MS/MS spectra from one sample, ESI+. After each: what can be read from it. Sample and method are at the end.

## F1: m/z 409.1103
abundant, 20-100%: m/z 409.110 [precursor]
less abundant, 5-20%: m/z 247.058 [C11H12NaO5+] / 185.042 [C6H10NaO5+]
low abundance, 0-5%: m/z 257.044 [C14H9O5+] / 287.055 [C15H11O6+] / 123.044 [C7H7O2+] / 163.039 [C9H7O3+] / 69.004 / 245.044 / 151.039 [C8H7O3+] / 203.035 [C11H7O4+] / 259.061 [C14H11O5+] / 246.049 [C11H11NaO5+•] / 69.000 / 125.060 [C7H9O2+] / 229.050 / 147.044 [C9H7O2+] / 177.055 [C10H9O3+] / 135.044 [C8H7O2+] / 137.059 [C8H9O2+] / 139.039 [C7H7O3+] / 149.060 [C9H9O2+] / 175.039 [C10H7O3+] / 189.055 [C11H9O3+] / 213.055 [C13H9O3+] / 105.070 [C8H9+] / 161.060 [C10H9O2+] / 213.075 / 283.060 [C16H11O5+] / 55.019 [C3H3O+] / 68.998 [C3HO2+] / 69.034 [C4H5O+] / 84.082 / 109.065 [C7H9O+] / 241.050 [C14H9O4+] / 258.051
What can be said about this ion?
Tentatively Sinapic acid O-glucoside, COc1cc(C=CC(=O)O)cc(OC)c1OC1OC(CO)C(O)C(O)C1O or a related isomer (C17H22O10, [M+Na]+). Estimated probability 0.52. Collision energy 27.5.
Structure candidates for C17H22O10 [M+Na]+, most likely first: Sinapic acid O-glucoside, COc1cc(C=CC(=O)O)cc(OC)c1OC1OC(CO)C(O)C(O)C1O: 0.29; something else: 0.71

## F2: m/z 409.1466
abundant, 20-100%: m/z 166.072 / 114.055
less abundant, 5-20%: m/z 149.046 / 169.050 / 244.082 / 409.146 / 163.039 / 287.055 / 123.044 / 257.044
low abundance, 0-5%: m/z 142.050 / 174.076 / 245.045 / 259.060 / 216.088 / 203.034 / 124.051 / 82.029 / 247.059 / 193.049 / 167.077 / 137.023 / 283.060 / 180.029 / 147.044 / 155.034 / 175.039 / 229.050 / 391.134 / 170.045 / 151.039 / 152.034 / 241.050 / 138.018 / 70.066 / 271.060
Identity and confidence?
Formula candidates: C16H21N6O7+ (score 0.66, explains 92%). The first would be C16H20N6O7 as [M+H]+. Under C16H21N6O7+: fragment formulas: 244.082 C10H14NO6+, 174.076 C7H12NO4+, 169.050 C8H9O4+, 166.072 C6H8N5O+, 163.039 C9H7O3+, 149.046 C6H5N4O+, 142.050 C6H8NO3+, 123.044 C7H7O2+, 114.055 C5H8NO2+. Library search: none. Collision energy 27.5.

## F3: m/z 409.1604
abundant, 20-100%: m/z 409.160 [precursor] / 271.108 [C15H15N2O3+] / 391.150 [C19H23N2O7+ (loss of H2O)]
less abundant, 5-20%: m/z 341.113 [C18H17N2O5+ (loss of CH8O3)] / 373.139 [C19H21N2O6+ (loss of 2 H2O)] / 253.097 / 323.103 [C18H15N2O4+ (loss of CH10O4)] / 243.113 [C14H15N2O2+] / 313.119 [C17H17N2O4+ (loss of C2H8O4)] / 239.082 / 268.085 / 241.097 [C14H13N2O2+] / 285.123 [C16H17N2O3+] / 225.102 [C14H13N2O+] / 267.113 [C16H15N2O2+] / 211.086 [C13H11N2O+] / 295.107 [C17H15N2O3+]
low abundance, 0-5%: m/z 355.129 [C19H19N2O5+ (loss of 3 H2O)] / 239.117 / 277.119 [C14H17N2O4+] / 240.089 [C14H12N2O2+•] / 259.108 [C14H15N2O3+] / 335.124 [C16H19N2O6+ (loss of C3H6O2)] / 257.093 [C14H13N2O3+] / 213.102 [C13H13N2O+] / 275.102 [C14H15N2O4+] / 199.087 [C12H11N2O+] / 229.097 [C13H13N2O2+] / 273.123 [C15H17N2O3+] / 359.124 [C18H19N2O6+ (loss of CH6O2)] / 267.076 / 289.118 [C15H17N2O4+] / 317.114 [C16H17N2O5+ (loss of C3H8O3)] / 392.155 / 272.113 / 285.087
What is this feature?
Ion formula probably C19H25N2O8+. Estimated probability 0.81. Collision energy 27.5.

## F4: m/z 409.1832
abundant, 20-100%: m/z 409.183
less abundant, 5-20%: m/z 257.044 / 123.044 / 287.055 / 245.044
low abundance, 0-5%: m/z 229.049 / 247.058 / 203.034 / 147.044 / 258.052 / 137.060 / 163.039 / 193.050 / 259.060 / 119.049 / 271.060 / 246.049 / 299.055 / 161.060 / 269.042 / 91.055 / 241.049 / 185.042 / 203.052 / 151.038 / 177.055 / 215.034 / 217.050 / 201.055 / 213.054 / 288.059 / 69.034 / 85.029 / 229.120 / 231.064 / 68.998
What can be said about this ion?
Fragments with one fitting formula: 123.044 C7H7O2+, 91.055 C7H7+. No formula scored well. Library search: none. Collision energy 27.5.

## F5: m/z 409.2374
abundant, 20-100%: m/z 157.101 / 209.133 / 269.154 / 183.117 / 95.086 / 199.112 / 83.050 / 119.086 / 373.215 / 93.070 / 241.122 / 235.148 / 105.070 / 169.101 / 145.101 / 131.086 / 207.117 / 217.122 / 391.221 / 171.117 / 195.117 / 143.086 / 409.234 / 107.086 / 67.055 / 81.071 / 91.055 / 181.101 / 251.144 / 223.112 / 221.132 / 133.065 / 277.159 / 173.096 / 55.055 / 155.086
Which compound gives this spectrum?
Formula candidates: C26H33O4+ (score 0.79, explains 85%). Under C26H33O4+: fragments: 277.159 C20H21O+, 269.154 C18H21O2+, 251.144 C18H19O+, 241.122 C16H17O2+, 235.148 C18H19+, 223.112 C16H15O+, 221.132 C17H17+, 217.122 C14H17O2+, 209.133 C16H17+, 207.117 C16H15+, 199.112 C14H15O+, 195.117 C15H15+, 183.117 C14H15+, 181.101 C14H13+, 173.096 C12H13O+, 171.117 C13H15+, 169.101 C13H13+, 157.101 C12H13+, 155.086 C12H11+, 145.101 C11H13+, 143.086 C11H11+, 133.065 C9H9O+, 131.086 C10H11+, 119.086 C9H11+, 107.086 C8H11+, 105.070 C8H9+, 95.086 C7H11+, 93.070 C7H9+, 91.055 C7H7+, 83.050 C5H7O+, 81.071 C6H9+, 67.055 C5H7+, 55.055 C4H7+. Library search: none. Collision energy 27.5.

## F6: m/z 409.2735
abundant, 20-100%: m/z 105.070 [C8H9+] / 221.154 [C14H21O2+] / 409.273 [precursor] / 119.086 [C9H11+] / 93.070 [C7H9+] / 95.050 [C6H7O+] / 145.101 [C11H13+] / 81.071 [C6H9+] / 91.055 [C7H7+] / 165.091 [C10H13O2+] / 95.086 [C7H11+] / 147.117 [C11H15+] / 107.086 [C8H11+] / 67.055 [C5H7+] / 133.101 [C10H13+] / 157.101 [C12H13+] / 151.076 [C9H11O2+] / 123.081 [C8H11O+] / 131.086 [C10H11+] / 175.112 [C12H15O+] / 121.065 [C8H9O+] / 143.086 [C11H11+] / 79.055 [C6H7+]
less abundant, 5-20%: m/z 109.102 [C8H13+] / 169.101 [C13H13+] / 55.055 [C4H7+] / 121.101 [C9H13+] / 203.143 [C14H19O+] / 159.117 [C12H15+] / 147.080 [C10H11O+] / 135.081 [C9H11O+] / 142.078 [C11H10+•] / 171.117 [C13H15+] / 183.117 [C14H15+] / 109.065 [C7H9O+] / 117.070 [C9H9+]
Identity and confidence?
Ion C27H37O3+, likely [M+H]+ of C27H36O3; structure open. Likely class: Prenol lipids. Estimated probability 0.81. Collision energy 27.5.
Structure candidates for C27H36O3 [M+H]+, most likely first: Apo-10'-violaxanthal, CC(C=CC=O)=CC=CC=C(C)C=CC=C(C)C=CC12OC1(C)CC(O)CC2(C)C: 0.23; CC(C=CC=O)=CC=CC=C(C)C=CC=C(C)C1C=C2C(C)(C)CC(O)CC2(C)O1 (in silico): 0.05; CC(=O)CCCC(C)(C)C(=O)C=CC(C)=CC=CC(C)=CC=CC=C(C)C=CC=O: 0.03; something else: 0.69

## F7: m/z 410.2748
abundant, 20-100%: m/z 177.164 [C13H21+] / 121.101 [C9H13+] / 123.117 [C9H15+] / 107.086 [C8H11+] / 95.086 [C7H11+] / 81.070 [C6H9+] / 195.175 [C13H23O+]
less abundant, 5-20%: m/z 85.029 [C4H5O2+] / 213.185 [C13H25O2+] / 93.071 [C7H9+] / 135.117 [C10H15+] / 109.102 [C8H13+] / 69.071 [C5H9+] / 83.086 [C6H11+] / 97.029 [C5H5O2+] / 258.048 / 69.034 [C4H5O+] / 145.049 [C6H9O4+] / 127.039 [C6H7O3+] / 55.055 [C4H7+] / 79.055 [C6H7+] / 57.034 [C3H5O+] / 67.055 [C5H7+] / 137.133 [C10H17+]
low abundance, 0-5%: m/z 259.058 / 109.029 [C6H5O2+] / 105.070 [C8H9+] / 123.081 [C8H11O+] / 178.168 / 249.111 / 257.044 / 149.133 / 83.049 / 123.044 / 91.055 / 137.059
Which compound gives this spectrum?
Likely CC(O)CCC1C(COC2OC(CO)C(O)C(O)C2O)CC(O)CC1(C)C or a close isomer (C19H36O8, [M+NH4]+). Estimated probability 0.78. Collision energy 27.5.
Structure candidates for C19H36O8 [M+NH4]+, most likely first: CC(O)CCC1C(COC2OC(CO)C(O)C(O)C2O)CC(O)CC1(C)C: 0.14; iso-dihydrodendranthemoside A, CC(O)CCC1(O)C(C)CC(OC2OC(CO)C(O)C(O)C2O)CC1(C)C: 0.03; something else: 0.83

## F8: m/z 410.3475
abundant, 20-100%: m/z 89.060 / 133.086 / 57.071 [C4H9+] / 239.149 [C10H23O6+] / 71.086 [C5H11+] / 85.102 [C6H13+]
less abundant, 5-20%: m/z 393.321 [C21H45O6+ (loss of NH3)] / 177.112 / 105.070 [C8H9+] / 258.048 / 195.123 [C8H19O5+]
low abundance, 0-5%: m/z 55.055 [C4H7+] / 73.065 [C4H9O+] / 119.086 [C9H11+] / 81.070 [C6H9+] / 69.071 [C5H9+] / 91.055 [C7H7+] / 99.117 [C7H15+] / 95.049 / 145.101 / 155.179 / 222.157 / 107.086 / 243.232 / 97.102 / 93.071 / 106.073 / 95.086 / 107.071 / 151.096 / 67.055 / 90.064 / 83.086 / 134.089 / 199.205 / 146.104
Annotation?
Tentatively 2-[2-[2-[2-(2-undecoxyethoxy)ethoxy]ethoxy]ethoxy]ethanol, CCCCCCCCCCCOCCOCCOCCOCCOCCO or a related isomer (C21H44O6, [M+NH4]+). Likely class: Organooxygen compounds. Estimated probability 0.55. Collision energy 27.5.
Structure candidates for C21H44O6 [M+NH4]+, most likely first: 2-[2-[2-[2-(2-undecoxyethoxy)ethoxy]ethoxy]ethoxy]ethanol, CCCCCCCCCCCOCCOCCOCCOCCOCCO: 0.55; CC(C)CCCCCCCCOCCOCCOCCOCCOCCO: 0.06; CCCCCCCC(C)CCOCCOCCOCCOCCOCCO: 0.05; CCC(C)CCCCCCCOCCOCCOCCOCCOCCO: 0.05; something else: 0.29

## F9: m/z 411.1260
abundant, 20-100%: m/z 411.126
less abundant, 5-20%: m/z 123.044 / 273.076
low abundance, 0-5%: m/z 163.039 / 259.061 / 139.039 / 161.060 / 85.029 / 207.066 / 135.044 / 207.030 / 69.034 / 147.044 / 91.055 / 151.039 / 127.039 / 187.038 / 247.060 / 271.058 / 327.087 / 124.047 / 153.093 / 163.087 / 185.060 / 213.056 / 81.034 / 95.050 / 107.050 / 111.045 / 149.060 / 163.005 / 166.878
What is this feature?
Fragments with one fitting formula: 139.039 C7H7O3+, 127.039 C6H7O3+, 123.044 C7H7O2+, 111.045 C6H7O2+, 107.050 C7H7O+, 95.050 C6H7O+, 85.029 C4H5O2+. No formula scored well. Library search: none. Collision energy 27.5.

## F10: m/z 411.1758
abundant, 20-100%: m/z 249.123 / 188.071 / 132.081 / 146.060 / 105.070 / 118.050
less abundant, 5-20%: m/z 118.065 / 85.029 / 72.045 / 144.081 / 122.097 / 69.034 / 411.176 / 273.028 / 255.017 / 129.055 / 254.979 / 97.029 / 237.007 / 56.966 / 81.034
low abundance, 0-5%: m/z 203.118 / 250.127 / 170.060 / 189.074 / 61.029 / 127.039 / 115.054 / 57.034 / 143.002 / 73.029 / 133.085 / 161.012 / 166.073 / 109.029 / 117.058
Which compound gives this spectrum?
Precursor loses C6H10O5 to 249.123. Fragments with one fitting formula: 144.081 C10H10N+, 132.081 C9H10N+, 129.055 C6H9O3+, 122.097 C8H12N+, 118.065 C8H8N+, 118.050 C4H8NO3+, 105.070 C8H9+, 97.029 C5H5O2+, 85.029 C4H5O2+, 81.034 C5H5O+. Formula candidates: C19H27N2O8+ (score 0.39, explains 77%). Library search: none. Collision energy 27.5.

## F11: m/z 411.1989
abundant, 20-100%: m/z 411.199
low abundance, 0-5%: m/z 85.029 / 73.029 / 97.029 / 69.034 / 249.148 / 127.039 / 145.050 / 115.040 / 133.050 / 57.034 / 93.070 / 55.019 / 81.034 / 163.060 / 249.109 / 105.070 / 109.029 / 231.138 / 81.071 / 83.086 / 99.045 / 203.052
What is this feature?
Precursor loses C6H10O5 to 249.148. Fragments with one fitting formula: 163.060 C6H11O5+, 145.050 C6H9O4+, 133.050 C5H9O4+, 127.039 C6H7O3+, 109.029 C6H5O2+, 105.070 C8H9+, 99.045 C5H7O2+, 97.029 C5H5O2+, 93.070 C7H9+, 81.071 C6H9+. No formula scored well. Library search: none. Collision energy 27.5.

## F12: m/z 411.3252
abundant, 20-100%: m/z 411.326 [precursor] / 203.107 [C13H15O2+] / 69.071 [C5H9+] / 151.075 [C9H11O2+] / 189.091 [C12H13O2+] / 55.055 [C4H7+] / 81.071 [C6H9+] / 95.086 [C7H11+] / 205.122 [C13H17O2+] / 177.091 [C11H13O2+] / 201.091 [C13H13O2+] / 217.122 [C14H17O2+]
less abundant, 5-20%: m/z 83.086 [C6H11+] / 215.107 [C14H15O2+] / 165.091 [C10H13O2+] / 157.101 [C12H13+] / 57.071 [C4H9+] / 109.102 [C8H13+] / 191.107 [C12H15O2+] / 188.083 [C12H12O2+•] / 231.138 [C15H19O2+] / 67.055 [C5H7+] / 97.102 [C7H13+] / 175.075 [C11H11O2+] / 229.122 [C15H17O2+] / 105.070 [C8H9+] / 185.096 [C13H13O+] / 119.086 [C9H11+] / 93.070 [C7H9+] / 131.086 [C10H11+] / 173.096 [C12H13O+] / 159.117 [C12H15+] / 243.137 [C16H19O2+] / 257.154 [C17H21O2+] / 187.111 [C13H15O+] / 71.086 [C5H11+]
Identity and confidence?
Ion formula probably C28H43O2+. Estimated probability 0.65. Collision energy 27.5.

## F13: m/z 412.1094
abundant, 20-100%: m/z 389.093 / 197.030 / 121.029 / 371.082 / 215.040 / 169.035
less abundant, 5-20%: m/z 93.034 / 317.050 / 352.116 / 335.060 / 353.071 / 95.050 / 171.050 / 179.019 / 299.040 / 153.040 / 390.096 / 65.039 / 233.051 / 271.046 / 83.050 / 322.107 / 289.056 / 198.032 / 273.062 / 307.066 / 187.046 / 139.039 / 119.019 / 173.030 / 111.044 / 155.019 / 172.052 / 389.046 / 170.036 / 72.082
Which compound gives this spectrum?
Fragments with one fitting formula: 139.039 C7H7O3+, 111.044 C6H7O2+, 95.050 C6H7O+, 93.034 C6H5O+. No formula scored well. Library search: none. Collision energy 27.5.

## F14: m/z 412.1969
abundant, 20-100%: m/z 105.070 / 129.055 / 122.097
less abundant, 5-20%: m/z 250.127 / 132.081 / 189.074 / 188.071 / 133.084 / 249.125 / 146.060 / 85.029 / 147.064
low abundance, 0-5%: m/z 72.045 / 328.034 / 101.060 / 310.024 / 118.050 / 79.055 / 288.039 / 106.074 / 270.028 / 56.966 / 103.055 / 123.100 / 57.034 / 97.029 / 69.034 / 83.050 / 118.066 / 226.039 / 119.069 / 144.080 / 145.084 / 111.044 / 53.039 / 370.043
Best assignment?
Fragments with one fitting formula: 132.081 C9H10N+, 129.055 C6H9O3+, 122.097 C8H12N+, 105.070 C8H9+. No formula scored well. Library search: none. Collision energy 27.5.

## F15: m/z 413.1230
abundant, 20-100%: m/z 413.123 [precursor] / 293.081 [C18H13O4+] / 265.086 [C17H13O3+] / 297.076 [C17H13O5+] / 353.102 [C20H17O6+ (loss of C2H4O2)] / 267.101 [C17H15O3+]
less abundant, 5-20%: m/z 321.076 [C19H13O5+ (loss of C3H8O3)] / 251.071 [C16H11O3+] / 325.107 [C19H17O5+ (loss of C3H4O3)] / 235.075 [C16H11O2+] / 326.114 / 207.080 [C15H11O+] / 282.053 [C16H10O5+•] / 279.065 [C17H11O4+] / 294.088 / 263.070 [C17H11O3+] / 253.086 [C16H13O3+] / 266.093 / 335.092 [C20H15O5+ (loss of C2H6O3)] / 295.097 [C18H15O4+] / 179.086 [C14H11+] / 237.090 [C16H13O2+] / 252.078 [C16H12O3+•] / 209.096 [C15H13O+] / 250.062 [C16H10O3+•] / 311.091 / 277.086 [C18H13O3+] / 278.058 [C17H10O4+•] / 237.055 [C15H9O3+]
low abundance, 0-5%: m/z 223.076 [C15H11O2+] / 264.077 / 381.096 / 221.060 [C15H9O2+] / 239.071 [C15H11O3+] / 303.065 / 165.070 [C13H9+]
Identity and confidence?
Ion formula probably C22H21O8+. Estimated probability 0.82. Collision energy 27.5.

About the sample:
Source given for the study: Schisandra chinensis
Mass spectrometer: Q Exactive
Dataset: Reference metabolome of Schisandra chinensis, several tissues, redundant spectra removed
